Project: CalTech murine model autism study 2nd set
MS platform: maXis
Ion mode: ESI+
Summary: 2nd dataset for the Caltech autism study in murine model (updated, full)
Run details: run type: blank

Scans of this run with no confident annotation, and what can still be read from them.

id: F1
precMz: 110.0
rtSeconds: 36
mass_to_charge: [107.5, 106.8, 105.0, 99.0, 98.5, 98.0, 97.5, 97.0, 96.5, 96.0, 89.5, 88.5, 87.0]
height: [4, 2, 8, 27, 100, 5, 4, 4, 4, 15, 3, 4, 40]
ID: Probably not a sample metabolite as such: magnesium adduct ion, MgC2H4N3O+. A better scan would help confirm this.

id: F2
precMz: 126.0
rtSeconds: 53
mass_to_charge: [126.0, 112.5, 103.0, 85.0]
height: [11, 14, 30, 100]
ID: Probably not a sample metabolite as such: calcium adduct ion, CaC3H4NO2+. A better scan would help confirm this.

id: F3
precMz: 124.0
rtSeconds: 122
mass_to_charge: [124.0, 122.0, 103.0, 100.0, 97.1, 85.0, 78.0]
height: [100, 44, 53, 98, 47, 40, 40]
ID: Best ion formula, uncertain: C6H6NO2+. A better scan would help confirm this.

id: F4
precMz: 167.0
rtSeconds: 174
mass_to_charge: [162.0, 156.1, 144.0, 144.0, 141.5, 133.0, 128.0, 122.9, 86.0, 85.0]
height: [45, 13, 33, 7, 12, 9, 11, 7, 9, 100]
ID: Likely inorganic or metal-containing ion. A better scan would help confirm this.

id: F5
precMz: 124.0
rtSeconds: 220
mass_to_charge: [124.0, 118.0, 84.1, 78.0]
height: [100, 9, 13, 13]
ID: Best ion formula, uncertain: C6H6NO2+. A better scan would help confirm this.

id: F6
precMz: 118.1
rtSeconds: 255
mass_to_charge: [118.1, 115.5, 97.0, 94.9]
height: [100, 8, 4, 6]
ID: Composition C5H12NO2+; not identified further. A better scan would help confirm this.

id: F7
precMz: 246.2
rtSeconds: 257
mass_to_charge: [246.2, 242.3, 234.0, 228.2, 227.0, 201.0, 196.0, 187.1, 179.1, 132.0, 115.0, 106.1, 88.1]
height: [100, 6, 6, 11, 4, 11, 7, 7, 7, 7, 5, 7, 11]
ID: Best ion formula, uncertain: C14H32NO2+. A better scan would help confirm this.

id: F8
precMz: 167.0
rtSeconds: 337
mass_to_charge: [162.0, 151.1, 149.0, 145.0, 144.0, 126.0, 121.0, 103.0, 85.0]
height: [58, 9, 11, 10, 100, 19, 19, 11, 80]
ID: Probably not a sample metabolite as such: calcium adduct ion, CaC5H7N2O2+. A better scan would help confirm this.

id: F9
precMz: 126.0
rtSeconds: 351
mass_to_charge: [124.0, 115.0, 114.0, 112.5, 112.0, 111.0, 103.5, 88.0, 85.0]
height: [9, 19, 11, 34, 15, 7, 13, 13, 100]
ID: Likely inorganic or metal-containing ion. A better scan would help confirm this.

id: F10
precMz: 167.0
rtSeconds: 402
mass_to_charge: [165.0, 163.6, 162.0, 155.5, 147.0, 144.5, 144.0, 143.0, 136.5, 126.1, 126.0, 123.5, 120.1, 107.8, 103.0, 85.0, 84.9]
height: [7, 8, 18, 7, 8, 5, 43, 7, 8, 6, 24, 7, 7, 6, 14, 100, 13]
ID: Probably not a sample metabolite as such: calcium adduct ion, CaC5H7N2O2+. A better scan would help confirm this.

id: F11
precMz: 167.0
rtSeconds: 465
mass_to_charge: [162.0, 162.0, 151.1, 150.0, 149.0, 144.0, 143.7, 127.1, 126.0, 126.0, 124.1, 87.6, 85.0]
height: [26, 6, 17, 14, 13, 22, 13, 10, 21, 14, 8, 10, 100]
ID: Likely inorganic or metal-containing ion. A better scan would help confirm this.

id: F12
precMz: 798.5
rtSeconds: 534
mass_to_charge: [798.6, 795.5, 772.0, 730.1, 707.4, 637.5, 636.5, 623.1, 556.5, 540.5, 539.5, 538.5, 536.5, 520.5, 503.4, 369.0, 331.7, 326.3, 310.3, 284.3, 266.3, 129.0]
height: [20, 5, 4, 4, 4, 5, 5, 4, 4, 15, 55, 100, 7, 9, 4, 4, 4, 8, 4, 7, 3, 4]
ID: Best ion formula, uncertain: C40H81NO12P+. A better scan would help confirm this.

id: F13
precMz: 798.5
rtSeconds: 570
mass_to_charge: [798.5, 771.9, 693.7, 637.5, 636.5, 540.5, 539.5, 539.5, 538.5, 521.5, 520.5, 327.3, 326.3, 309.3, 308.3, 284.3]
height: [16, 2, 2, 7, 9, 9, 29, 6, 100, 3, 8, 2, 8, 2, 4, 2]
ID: A weak lead: PI-Cer 34:0;O3, C40H80NO12P, [M+H]+. This spectrum alone may not be enough to confirm it.

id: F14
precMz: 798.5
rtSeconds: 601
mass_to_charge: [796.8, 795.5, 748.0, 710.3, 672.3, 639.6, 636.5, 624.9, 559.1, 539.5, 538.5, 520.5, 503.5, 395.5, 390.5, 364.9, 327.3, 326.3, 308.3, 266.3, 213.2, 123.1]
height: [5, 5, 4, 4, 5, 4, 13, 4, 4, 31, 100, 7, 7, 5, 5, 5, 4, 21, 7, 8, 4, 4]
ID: Best ion formula, uncertain: C42H82KNO8P+. Another ion of the same compound would help confirm this.

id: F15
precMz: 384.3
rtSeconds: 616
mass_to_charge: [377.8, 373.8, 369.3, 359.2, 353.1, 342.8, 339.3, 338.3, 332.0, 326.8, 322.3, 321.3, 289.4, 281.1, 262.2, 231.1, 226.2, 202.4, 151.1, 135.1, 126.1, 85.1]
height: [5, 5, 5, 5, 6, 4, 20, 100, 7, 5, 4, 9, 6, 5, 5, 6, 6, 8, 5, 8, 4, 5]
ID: Composition C23H46NO3+; not identified further. A better scan would help confirm this.

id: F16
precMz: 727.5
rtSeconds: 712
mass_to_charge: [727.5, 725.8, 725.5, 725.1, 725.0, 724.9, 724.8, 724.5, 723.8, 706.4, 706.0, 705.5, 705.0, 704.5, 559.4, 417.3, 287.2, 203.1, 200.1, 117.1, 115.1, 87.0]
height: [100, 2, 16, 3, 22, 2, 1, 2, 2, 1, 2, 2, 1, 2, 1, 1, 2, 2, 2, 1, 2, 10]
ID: Best ion formula, uncertain: C38H73KO8P+. Another ion of the same compound would help confirm this.

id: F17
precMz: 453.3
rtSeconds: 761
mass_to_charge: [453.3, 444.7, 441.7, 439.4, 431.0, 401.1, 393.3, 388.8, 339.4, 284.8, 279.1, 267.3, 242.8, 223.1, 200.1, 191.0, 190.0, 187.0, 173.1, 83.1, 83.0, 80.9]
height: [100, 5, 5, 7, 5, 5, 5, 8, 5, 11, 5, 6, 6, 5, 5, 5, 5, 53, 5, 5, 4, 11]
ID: Best ion formula, uncertain: C30H45O3+. A better scan would help confirm this.

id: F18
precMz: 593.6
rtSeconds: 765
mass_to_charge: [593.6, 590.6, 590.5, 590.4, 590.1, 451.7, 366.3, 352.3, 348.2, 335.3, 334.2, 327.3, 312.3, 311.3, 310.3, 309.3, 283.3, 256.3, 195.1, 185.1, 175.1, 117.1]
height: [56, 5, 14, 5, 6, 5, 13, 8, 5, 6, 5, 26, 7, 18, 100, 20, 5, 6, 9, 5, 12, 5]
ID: Likely formula C38H76N2O2 ([M+H]+, ion C38H77N2O2+). A better scan would help confirm this.
Chance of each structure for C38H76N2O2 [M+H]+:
- CCCCCCCCCCCCCCCCCC(=O)NCCNC(=O)CCCCCCCCCCCCCCCCC 0.33
- CC(C)CCCCCCCCCCCCCCC(=O)NCCNC(=O)CCCCCCCCCCCCCCC(C)C 0.08
- none of these 0.59

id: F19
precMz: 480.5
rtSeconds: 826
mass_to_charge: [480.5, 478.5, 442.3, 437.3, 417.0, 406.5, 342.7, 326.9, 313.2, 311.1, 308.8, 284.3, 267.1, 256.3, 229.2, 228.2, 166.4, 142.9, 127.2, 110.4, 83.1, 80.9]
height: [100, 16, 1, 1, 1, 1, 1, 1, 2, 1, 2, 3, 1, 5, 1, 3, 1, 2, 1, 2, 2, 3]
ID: Best ion formula, uncertain: C32H66NO+. A better scan would help confirm this.

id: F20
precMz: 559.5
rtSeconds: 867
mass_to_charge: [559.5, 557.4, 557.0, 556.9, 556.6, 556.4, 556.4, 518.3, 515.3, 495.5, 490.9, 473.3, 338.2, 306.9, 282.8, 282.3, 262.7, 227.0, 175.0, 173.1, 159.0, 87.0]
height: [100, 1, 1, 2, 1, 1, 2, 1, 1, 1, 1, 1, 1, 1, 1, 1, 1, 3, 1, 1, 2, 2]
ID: Composition C34H68N2NaO2+; not identified further. Another ion of the same compound would help confirm this.

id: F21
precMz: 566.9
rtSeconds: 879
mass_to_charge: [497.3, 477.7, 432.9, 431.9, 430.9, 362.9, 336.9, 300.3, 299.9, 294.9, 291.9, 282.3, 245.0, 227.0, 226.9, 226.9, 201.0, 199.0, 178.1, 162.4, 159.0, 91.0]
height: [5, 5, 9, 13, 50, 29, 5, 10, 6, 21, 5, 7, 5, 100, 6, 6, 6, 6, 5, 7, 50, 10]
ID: Likely inorganic or metal-containing ion. A better scan would help confirm this.

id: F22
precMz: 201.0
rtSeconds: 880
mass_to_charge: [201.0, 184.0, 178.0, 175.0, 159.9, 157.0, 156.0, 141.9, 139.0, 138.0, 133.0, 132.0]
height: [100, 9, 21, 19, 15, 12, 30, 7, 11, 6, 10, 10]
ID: Likely inorganic or metal-containing ion. A better scan would help confirm this.
